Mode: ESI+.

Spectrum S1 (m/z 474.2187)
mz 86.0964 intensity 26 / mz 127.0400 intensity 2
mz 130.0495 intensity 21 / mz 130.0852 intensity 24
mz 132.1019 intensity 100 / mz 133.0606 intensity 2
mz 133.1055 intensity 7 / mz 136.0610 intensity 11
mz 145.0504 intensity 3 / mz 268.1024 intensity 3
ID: Fragments with one fitting formula: 132.1019 C6H14NO2+, 130.0495 C5H8NO3+, 86.0964 C5H12N+. Often a marker: 86.0964 (leucine or isoleucine immonium); isomers are possible. It comes off at 23 s.

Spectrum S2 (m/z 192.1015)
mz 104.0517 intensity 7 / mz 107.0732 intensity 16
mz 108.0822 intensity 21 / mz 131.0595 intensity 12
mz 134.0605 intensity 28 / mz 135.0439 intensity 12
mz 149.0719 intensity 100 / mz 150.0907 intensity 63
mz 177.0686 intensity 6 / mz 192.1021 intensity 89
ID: The ion is C11H14NO2+. This scan alone may not settle the call. It comes off at 166 s.

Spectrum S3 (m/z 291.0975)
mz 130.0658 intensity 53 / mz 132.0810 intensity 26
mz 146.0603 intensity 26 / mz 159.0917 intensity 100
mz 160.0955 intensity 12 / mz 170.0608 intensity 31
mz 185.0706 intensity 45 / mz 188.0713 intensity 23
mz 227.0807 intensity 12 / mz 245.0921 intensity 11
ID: Tentatively Malonyltryptophan, O=C(O)CC(=O)NC(Cc1c[nH]c2ccccc12)C(=O)O (C14H14N2O5, [M+H]+). Class: Carboxylic acids and derivatives. It comes off at 217 s.
Peak assignments: m/z 130.0658 C9H8N+; m/z 132.0810 C9H10N+; m/z 146.0603 C9H8NO+; m/z 159.0917 C10H11N2+; m/z 170.0608 C11H8NO+; m/z 185.0706 C11H9N2O+; m/z 188.0713 C11H10NO2+; m/z 245.0921 C13H13N2O3+ (loss of CH2O2)
Structure candidates for C14H14N2O5 [M+H]+, most likely first: Malonyltryptophan, O=C(O)CC(=O)NC(Cc1c[nH]c2ccccc12)C(=O)O, p=0.66; not listed, p=0.34

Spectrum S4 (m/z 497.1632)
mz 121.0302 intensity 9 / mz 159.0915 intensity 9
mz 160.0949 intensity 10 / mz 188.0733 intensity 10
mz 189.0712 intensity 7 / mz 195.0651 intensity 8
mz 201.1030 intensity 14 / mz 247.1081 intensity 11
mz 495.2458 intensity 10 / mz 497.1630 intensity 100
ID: The ion is C21H30NaO12+. This ion alone may not settle the call. It comes off at 221 s.

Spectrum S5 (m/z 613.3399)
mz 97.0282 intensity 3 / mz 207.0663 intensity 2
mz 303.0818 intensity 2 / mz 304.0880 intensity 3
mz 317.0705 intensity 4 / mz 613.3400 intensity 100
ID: Best ion formula, uncertain: C26H54NaO14+. This ion alone may not settle the call. It comes off at 236 s.

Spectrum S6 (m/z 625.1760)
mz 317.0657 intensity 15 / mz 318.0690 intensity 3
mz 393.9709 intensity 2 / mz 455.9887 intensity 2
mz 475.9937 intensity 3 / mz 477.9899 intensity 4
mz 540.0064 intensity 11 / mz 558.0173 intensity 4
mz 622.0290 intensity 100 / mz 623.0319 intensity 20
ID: The ion is C28H33O16+. Much of the strong signal is not assigned to this ion. It comes off at 240 s.

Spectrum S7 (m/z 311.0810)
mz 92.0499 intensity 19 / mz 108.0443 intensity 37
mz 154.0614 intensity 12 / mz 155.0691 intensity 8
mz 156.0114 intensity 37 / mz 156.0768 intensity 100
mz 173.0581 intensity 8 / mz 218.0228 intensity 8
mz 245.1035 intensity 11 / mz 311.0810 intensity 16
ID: [M+H]+ of C12H14N4O4S, probably Sulfadimethoxine, COc1cc(NS(=O)(=O)c2ccc(N)cc2)nc(OC)n1. It comes off at 264 s.
Peak assignments: m/z 92.0499 C6H6N+ from *c1ccc(N)cc1; m/z 108.0443 C6H6NO+; m/z 154.0614 C6H8N3O2+ from *Nc1cc(OC)nc(OC)n1; m/z 156.0114 C6H6NO2S+ from *S(=O)(=O)c1ccc(N)cc1; m/z 156.0768 C6H10N3O2+ from *Nc1cc(OC)nc(OC)n1; m/z 218.0228 C6H8N3O4S+ from *S(=O)(=O)Nc1cc(OC)nc(OC)n1; m/z 245.1035 C12H13N4O2+ (loss of H2O2S); m/z 311.0810 C12H15N4O4S+ precursor
Structure candidates for C12H14N4O4S [M+H]+, most likely first: Sulfadimethoxine, COc1cc(NS(=O)(=O)c2ccc(N)cc2)nc(OC)n1, p=0.79; sulphamoprine, COc1cc(OC)nc(NS(=O)(=O)c2ccc(N)cc2)n1, p=0.09; Sulfadoxine, COc1ncnc(NS(=O)(=O)c2ccc(N)cc2)c1OC, p=0.05; not listed, p=0.07

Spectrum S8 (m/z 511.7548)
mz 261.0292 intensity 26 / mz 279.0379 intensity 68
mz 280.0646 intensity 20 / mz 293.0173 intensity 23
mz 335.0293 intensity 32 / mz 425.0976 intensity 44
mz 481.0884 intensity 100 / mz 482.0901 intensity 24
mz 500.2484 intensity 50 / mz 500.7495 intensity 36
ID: Unknown. It comes off at 348 s.

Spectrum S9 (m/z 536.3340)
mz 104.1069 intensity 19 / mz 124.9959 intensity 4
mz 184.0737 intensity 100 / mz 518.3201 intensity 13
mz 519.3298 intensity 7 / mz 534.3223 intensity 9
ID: C26H51NO8P+; most likely C26H50NO8P as [M+H]+. No structure assigned. Class: Glycerophospholipids. It comes off at 352 s.
Peak assignments: m/z 104.1069 C5H14NO+; m/z 184.0737 C5H15NO4P+

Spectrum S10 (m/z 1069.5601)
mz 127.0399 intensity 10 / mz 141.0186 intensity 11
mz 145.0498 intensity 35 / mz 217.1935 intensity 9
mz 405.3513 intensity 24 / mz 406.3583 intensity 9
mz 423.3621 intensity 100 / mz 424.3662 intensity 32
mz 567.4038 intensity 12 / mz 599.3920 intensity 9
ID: Likely Soyasaponin bg, CC1=C(O)C(=O)CC(OC2CC(C)(C)CC3C4=CCC5C6(C)CCC(OC7OC(C(=O)O)C(O)C(O)C7OC7OC(CO)C(O)C(O)C7OC7OC(C)C(O)C(O)C7O)C(C)(CO)C6CCC5(C)C4(C)CCC23C)O1 or a close isomer (C54H84O21, [M+H]+). It comes off at 365 s.
Peak assignments: m/z 127.0399 C6H7O3+; m/z 141.0186 C6H5O4+; m/z 145.0498 C6H9O4+; m/z 405.3513 C30H45+; m/z 423.3621 C30H47O+
Structure candidates for C54H84O21 [M+H]+, most likely first: Soyasaponin bg, CC1=C(O)C(=O)CC(OC2CC(C)(C)CC3C4=CCC5C6(C)CCC(OC7OC(C(=O)O)C(O)C(O)C7OC7OC(CO)C(O)C(O)C7OC7OC(C)C(O)C(O)C7O)C(C)(CO)C6CCC5(C)C4(C)CCC23C)O1, p=0.72; not listed, p=0.28

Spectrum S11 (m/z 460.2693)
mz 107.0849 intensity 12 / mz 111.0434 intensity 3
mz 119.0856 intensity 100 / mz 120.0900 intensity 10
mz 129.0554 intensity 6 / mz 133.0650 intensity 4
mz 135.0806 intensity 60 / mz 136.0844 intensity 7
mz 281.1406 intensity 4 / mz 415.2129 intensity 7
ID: Fragments with one fitting formula: 135.0806 C9H11O+, 129.0554 C6H9O3+, 119.0856 C9H11+. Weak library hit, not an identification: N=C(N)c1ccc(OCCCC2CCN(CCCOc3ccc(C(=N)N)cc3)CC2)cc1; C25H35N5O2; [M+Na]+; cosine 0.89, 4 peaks. It comes off at 379 s.

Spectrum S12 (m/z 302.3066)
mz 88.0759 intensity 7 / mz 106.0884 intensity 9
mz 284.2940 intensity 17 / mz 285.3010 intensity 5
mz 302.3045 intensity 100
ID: The ion is C18H40NO2+. It comes off at 387 s.

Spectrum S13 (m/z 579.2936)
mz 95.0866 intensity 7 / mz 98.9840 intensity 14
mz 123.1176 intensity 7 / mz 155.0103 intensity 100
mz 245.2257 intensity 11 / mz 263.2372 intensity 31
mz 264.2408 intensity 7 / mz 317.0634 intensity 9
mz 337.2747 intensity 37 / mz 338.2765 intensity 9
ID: Best ion formula, uncertain: C27H48O11P+. It comes off at 397 s.
Peak assignments: m/z 95.0866 C7H11+; m/z 98.9840 H4O4P+; m/z 123.1176 C9H15+; m/z 155.0103 C3H8O5P+; m/z 263.2372 C18H31O+; m/z 317.0634 C9H18O10P+; m/z 337.2747 C21H37O3+

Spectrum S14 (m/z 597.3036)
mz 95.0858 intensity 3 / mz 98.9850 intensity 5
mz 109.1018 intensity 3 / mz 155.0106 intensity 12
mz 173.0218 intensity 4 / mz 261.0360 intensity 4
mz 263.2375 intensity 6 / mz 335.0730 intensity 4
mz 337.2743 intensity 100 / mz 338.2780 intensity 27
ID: A weak lead: LPI 18:2, C27H49O12P, [M+H]+. It comes off at 398 s.
Peak assignments: m/z 98.9850 H4O4P+; m/z 155.0106 C3H8O5P+; m/z 173.0218 C3H10O6P+; m/z 263.2375 C18H31O+; m/z 337.2743 C21H37O3+

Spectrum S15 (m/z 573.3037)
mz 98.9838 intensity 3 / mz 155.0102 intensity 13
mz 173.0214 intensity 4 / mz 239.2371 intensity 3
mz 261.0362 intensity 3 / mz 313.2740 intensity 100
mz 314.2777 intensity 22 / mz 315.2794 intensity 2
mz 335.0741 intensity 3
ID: Probably LPI 16:0, C25H49O12P, as [M+H]+. It comes off at 408 s.
Peak assignments: m/z 155.0102 C3H8O5P+; m/z 313.2740 C19H37O3+

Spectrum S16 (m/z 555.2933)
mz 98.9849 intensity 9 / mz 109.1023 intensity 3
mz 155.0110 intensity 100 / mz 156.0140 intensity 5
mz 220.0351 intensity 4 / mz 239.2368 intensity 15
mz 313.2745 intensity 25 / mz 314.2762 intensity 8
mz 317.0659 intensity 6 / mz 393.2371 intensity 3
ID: Probably LPI 16:0, C25H49O12P, as [M+H-H2O]+. It comes off at 408 s.
Peak assignments: m/z 98.9849 H4O4P+; m/z 155.0110 C3H8O5P+; m/z 239.2368 C16H31O+; m/z 313.2745 C19H37O3+

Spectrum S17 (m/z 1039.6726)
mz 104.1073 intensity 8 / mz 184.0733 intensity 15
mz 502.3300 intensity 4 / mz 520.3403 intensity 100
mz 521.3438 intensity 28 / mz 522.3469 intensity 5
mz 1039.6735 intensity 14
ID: Best ion formula, uncertain: C52H101N2O14P2+. Much of the strong signal is not assigned to this ion. It comes off at 410 s.

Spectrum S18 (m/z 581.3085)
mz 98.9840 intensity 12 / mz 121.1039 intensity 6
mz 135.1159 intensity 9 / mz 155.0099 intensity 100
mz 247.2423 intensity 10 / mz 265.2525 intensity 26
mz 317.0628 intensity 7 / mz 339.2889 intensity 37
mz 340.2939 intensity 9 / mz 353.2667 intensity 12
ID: A weak lead: LPI 18:1, C27H51O12P, [M+H-H2O]+. It comes off at 418 s.
Peak assignments: m/z 98.9840 H4O4P+; m/z 155.0099 C3H8O5P+; m/z 247.2423 C18H31+; m/z 265.2525 C18H33O+; m/z 317.0628 C9H18O10P+; m/z 339.2889 C21H39O3+

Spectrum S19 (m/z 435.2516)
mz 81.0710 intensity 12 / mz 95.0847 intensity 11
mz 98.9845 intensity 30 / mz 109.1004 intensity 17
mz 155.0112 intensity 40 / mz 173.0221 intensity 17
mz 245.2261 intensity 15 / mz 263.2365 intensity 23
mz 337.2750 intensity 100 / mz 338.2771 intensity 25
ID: A weak lead: LPA 18:2, C21H39O7P, [M+H]+. It comes off at 431 s.
Peak assignments: m/z 98.9845 H4O4P+; m/z 109.1004 C8H13+; m/z 155.0112 C3H8O5P+; m/z 173.0221 C3H10O6P+; m/z 245.2261 C18H29+; m/z 263.2365 C18H31O+; m/z 337.2750 C21H37O3+ (loss of H3PO4)

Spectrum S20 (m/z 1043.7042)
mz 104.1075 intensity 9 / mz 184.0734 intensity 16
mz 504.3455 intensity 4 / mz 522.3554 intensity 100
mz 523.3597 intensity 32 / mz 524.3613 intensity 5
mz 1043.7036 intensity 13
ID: The ion is C52H105N2O14P2+. Much of the strong signal is not assigned to this ion. It comes off at 433 s.

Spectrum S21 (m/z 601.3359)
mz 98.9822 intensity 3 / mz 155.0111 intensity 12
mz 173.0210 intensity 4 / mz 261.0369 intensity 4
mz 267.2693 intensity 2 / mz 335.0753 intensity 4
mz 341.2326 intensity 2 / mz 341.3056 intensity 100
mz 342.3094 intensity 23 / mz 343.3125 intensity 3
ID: Probably LPI 18:0, C27H53O12P, as [M+H]+. It comes off at 446 s.
Peak assignments: m/z 155.0111 C3H8O5P+; m/z 335.0753 C9H20O11P+; m/z 341.3056 C21H41O3+

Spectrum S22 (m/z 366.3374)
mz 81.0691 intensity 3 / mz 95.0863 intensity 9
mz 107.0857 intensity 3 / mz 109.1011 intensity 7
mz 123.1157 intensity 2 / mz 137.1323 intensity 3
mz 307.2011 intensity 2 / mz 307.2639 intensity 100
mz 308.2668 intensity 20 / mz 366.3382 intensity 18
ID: A weak lead: FA 18:2 ester of choline, C23H44NO2, [M]+. It comes off at 447 s.
Peak assignments: m/z 95.0863 C7H11+; m/z 109.1011 C8H13+; m/z 307.2639 C20H35O2+ (loss of C3H9N); m/z 366.3382 C23H44NO2+ precursor

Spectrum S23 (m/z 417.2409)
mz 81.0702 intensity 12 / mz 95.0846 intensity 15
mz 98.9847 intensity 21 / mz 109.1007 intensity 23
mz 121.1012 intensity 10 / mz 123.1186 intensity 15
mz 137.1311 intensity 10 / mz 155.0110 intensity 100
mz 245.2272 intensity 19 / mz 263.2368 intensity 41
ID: Best ion formula, uncertain: C21H38O6P+. It comes off at 447 s.
Peak assignments: m/z 81.0702 C6H9+; m/z 98.9847 H4O4P+; m/z 109.1007 C8H13+; m/z 121.1012 C9H13+; m/z 155.0110 C3H8O5P+; m/z 245.2272 C18H29+; m/z 263.2368 C18H31O+
Structure candidates for C21H37O6P [M+H]+, most likely first: CPA(18:2(9Z,12Z)/0:0), CCCCCC=CCC=CCCCCCCCC(=O)OCC1COP(=O)(O)O1, p=0.43; not listed, p=0.57

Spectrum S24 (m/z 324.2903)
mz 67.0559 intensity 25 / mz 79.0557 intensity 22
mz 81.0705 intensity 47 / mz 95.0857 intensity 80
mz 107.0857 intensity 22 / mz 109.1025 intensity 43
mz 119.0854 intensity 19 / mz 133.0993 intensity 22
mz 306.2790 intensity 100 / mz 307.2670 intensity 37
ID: C20H38NO2+; most likely C20H37NO2 as [M+H]+. No structure assigned. It comes off at 463 s.
Peak assignments: m/z 81.0705 C6H9+; m/z 95.0857 C7H11+; m/z 107.0857 C8H11+; m/z 119.0854 C9H11+; m/z 306.2790 C20H36NO+ (loss of H2O)

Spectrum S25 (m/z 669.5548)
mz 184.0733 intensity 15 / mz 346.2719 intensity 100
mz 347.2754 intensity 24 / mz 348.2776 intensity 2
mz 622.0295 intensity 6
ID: Best ion formula, uncertain: C40H74N2NaO4+. It comes off at 464 s.
Peak assignments: m/z 184.0733 C10H11NNaO+; m/z 346.2719 C20H37NNaO2+

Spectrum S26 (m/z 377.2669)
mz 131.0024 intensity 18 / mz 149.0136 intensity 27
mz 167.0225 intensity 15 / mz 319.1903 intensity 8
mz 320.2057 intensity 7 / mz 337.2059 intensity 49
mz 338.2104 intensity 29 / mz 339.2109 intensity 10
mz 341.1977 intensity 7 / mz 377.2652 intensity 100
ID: The ion is C21H38NaO4+. This ion alone may not settle the call. Much of the strong signal is not assigned to this ion. It comes off at 490 s.

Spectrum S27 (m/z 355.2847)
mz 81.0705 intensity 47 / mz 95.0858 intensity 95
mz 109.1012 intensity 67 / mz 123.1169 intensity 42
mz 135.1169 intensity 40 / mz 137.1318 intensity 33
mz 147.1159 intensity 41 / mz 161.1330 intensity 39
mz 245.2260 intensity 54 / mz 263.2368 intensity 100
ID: C21H39O4+; most likely C21H38O4 as [M+H]+. No structure assigned. It comes off at 490 s.
Peak assignments: m/z 81.0705 C6H9+; m/z 95.0858 C7H11+; m/z 109.1012 C8H13+; m/z 123.1169 C9H15+; m/z 135.1169 C10H15+; m/z 137.1318 C10H17+; m/z 161.1330 C12H17+; m/z 245.2260 C18H29+; m/z 263.2368 C18H31O+ (loss of C3H8O3)

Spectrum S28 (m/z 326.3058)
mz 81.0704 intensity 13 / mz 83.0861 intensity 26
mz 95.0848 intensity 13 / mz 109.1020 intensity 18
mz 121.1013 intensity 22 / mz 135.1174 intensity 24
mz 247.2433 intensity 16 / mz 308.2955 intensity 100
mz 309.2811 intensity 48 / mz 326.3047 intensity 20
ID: A weak lead: NAE 18:1, C20H39NO2, [M+H]+. It comes off at 491 s.
Peak assignments: m/z 81.0704 C6H9+; m/z 83.0861 C6H11+; m/z 95.0848 C7H11+; m/z 109.1020 C8H13+; m/z 121.1013 C9H13+; m/z 135.1174 C10H15+; m/z 247.2433 C18H31+ (loss of C2H9NO2); m/z 308.2955 C20H38NO+ (loss of H2O); m/z 326.3047 C20H40NO2+ precursor

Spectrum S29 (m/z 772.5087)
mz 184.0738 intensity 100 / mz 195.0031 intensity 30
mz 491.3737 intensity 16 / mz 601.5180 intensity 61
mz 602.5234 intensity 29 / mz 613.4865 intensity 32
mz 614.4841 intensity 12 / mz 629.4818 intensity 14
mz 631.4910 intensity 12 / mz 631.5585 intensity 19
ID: Best ion formula, uncertain: C41H75NO10P+. It comes off at 528 s.
Peak assignments: m/z 184.0738 C5H15NO4P+; m/z 491.3737 C30H51O5+; m/z 601.5180 C39H69O4+; m/z 614.4841 C39H67O3P+•

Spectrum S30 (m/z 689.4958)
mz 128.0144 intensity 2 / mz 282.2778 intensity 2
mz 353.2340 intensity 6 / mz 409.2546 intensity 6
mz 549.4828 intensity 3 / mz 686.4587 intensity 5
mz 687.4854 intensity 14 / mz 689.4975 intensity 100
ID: Best ion formula, uncertain: C39H70NaO8+. This scan alone may not settle the call. It comes off at 551 s.

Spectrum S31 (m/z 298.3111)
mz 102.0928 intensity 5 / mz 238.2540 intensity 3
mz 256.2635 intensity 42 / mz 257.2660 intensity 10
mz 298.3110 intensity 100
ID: C19H40NO+; most likely C19H39NO as [M+H]+. No structure assigned. It comes off at 557 s.
Peak assignments: m/z 238.2540 C16H32N+ (loss of C3H8O); m/z 256.2635 C16H34NO+ (loss of C3H6); m/z 298.3110 C19H40NO+ precursor

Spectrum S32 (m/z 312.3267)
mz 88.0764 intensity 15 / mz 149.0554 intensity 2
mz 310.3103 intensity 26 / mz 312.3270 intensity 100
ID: C20H42NO+; most likely C20H41NO as [M+H]+. No structure assigned. It comes off at 566 s.

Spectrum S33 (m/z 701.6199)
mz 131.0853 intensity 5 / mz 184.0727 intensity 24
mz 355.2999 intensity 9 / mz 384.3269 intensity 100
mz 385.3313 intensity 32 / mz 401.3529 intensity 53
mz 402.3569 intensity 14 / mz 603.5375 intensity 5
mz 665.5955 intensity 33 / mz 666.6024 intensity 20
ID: Best ion formula, uncertain: C44H81N2O4+. Class: Fatty Acyls. It comes off at 577 s.
Peak assignments: m/z 131.0853 C10H11+; m/z 184.0727 C9H12O4+•; m/z 355.2999 C25H39O+; m/z 384.3269 C26H42NO+; m/z 401.3529 C26H45N2O+; m/z 603.5375 C39H71O4+ (loss of C5H10N2)
Structure candidates for C44H80N2O4 [M+H]+, most likely first: CCCCCCC(O)CCCCCCCCCCC(=O)NCc1cccc(CNC(=O)CCCCCCCCCCC(O)CCCCCC)c1, p=0.28; CCCCCCC(O)CCCCCCCCCCC(=O)NCc1ccc(CNC(=O)CCCCCCCCCCC(O)CCCCCC)cc1, p=0.17; CCCCCCCC(O)CCCCCCCCCC(=O)NCc1cccc(CNC(=O)CCCCCCCCCC(O)CCCCCCC)c1, p=0.03; not listed, p=0.52

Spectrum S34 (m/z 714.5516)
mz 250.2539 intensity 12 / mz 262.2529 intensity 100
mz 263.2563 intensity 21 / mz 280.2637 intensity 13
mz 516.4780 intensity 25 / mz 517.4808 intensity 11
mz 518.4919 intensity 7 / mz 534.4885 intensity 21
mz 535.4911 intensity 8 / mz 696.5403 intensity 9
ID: A weak lead: HexCer 34:2;O3, C40H75NO9, [M+H]+. It comes off at 598 s.
Peak assignments: m/z 250.2539 C17H32N+; m/z 262.2529 C18H32N+; m/z 280.2637 C18H34NO+; m/z 516.4780 C34H62NO2+; m/z 534.4885 C34H64NO3+; m/z 696.5403 C40H74NO8+ (loss of H2O)

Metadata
Source given for the study: food metagenome
Acquired on: maXis
Preparation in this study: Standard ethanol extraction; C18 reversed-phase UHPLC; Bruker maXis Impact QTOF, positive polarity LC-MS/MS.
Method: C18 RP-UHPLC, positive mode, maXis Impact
Extract: ethanol
Study: GFOP - Food - Plate11 grain nut
Tags: Global FoodOmics, GFOP, food, grain, nut, metabolome
MassIVE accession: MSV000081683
